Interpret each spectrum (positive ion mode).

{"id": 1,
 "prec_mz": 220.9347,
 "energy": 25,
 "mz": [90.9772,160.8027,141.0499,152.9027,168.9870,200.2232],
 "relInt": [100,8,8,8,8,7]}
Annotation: Reads as inorganic or metal-containing ion. Estimated probability 0.65. Eluted at 1368 s.

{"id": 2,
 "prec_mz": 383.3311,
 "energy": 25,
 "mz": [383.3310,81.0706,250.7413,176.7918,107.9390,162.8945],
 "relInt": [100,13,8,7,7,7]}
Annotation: Tentative composition C27H43O+. Eluted at 1366 s.

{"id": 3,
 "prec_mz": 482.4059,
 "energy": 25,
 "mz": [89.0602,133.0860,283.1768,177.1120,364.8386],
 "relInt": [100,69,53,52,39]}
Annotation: Likely formula C25H52O7 ([M+NH4]+, ion C25H56NO7+). Class: Organooxygen compounds. A better scan would help confirm this. Estimated probability 0.92. Eluted at 1367 s.
Ranked candidates for C25H52O7 [M+NH4]+: CCCCCCCCCCCCCOCCOCCOCCOCCOCCOCCO: 0.30; CCCCCCCCCCCC(C)OCCOCCOCCOCCOCCOCCO (in silico): 0.04; CC(C)CCCCCCCCCCOCCOCCOCCOCCOCCOCCO: 0.03; something else: 0.63
Fragment ions: 283.1768: C12H27O7+ loss of C13H29N

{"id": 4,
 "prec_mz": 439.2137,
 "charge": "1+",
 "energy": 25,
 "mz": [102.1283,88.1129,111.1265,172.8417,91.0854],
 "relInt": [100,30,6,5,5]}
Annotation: Small ions: 102.1283 C6H16N+, 88.1129 C5H14N+. No confident formula. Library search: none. Eluted at 1366 s.

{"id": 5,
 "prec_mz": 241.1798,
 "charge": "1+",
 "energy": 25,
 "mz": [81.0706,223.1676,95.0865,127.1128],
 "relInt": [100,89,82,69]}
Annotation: Tentative composition C14H25O3+. Estimated probability 0.73. The spectrum may be mixed. Eluted at 1365 s.
Fragment ions: 127.1128: C8H15O+ loss of C6H10O2; 95.0865: C7H11+ loss of C7H14O3; 81.0706: C6H9+ loss of C8H16O3

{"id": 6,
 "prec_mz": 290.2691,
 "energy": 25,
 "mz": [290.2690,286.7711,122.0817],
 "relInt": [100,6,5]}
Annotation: Tentative composition C16H36NO3+. A better scan would help confirm this. Eluted at 1367 s.

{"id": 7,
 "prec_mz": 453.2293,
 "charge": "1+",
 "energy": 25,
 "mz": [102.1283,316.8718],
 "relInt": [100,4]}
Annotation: Small ions: 102.1283 C6H16N+. Tentative formulas, best first: C28H29N4O2+, score 0.25. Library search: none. Eluted at 1367 s.

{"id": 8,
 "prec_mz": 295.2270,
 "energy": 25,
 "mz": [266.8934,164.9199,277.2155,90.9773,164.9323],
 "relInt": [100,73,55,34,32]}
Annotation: Tentative composition C18H31O3+. A better scan would help confirm this. Much of the strong signal is not assigned to this ion. The spectrum may be mixed. Eluted at 1367 s.

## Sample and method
Source: Homo sapiens
Mass spectrometer: Thermo Q Exactive Orbitrap
Sample: blank injection
Material: renal cancer cells
Genotype: control shRNA (shNC)
Extract: methanol-chloroform lipid extraction
Strain: RCC4
Method: positive ion mode
Medium: DMEM with 10% fetal bovine serum
Study: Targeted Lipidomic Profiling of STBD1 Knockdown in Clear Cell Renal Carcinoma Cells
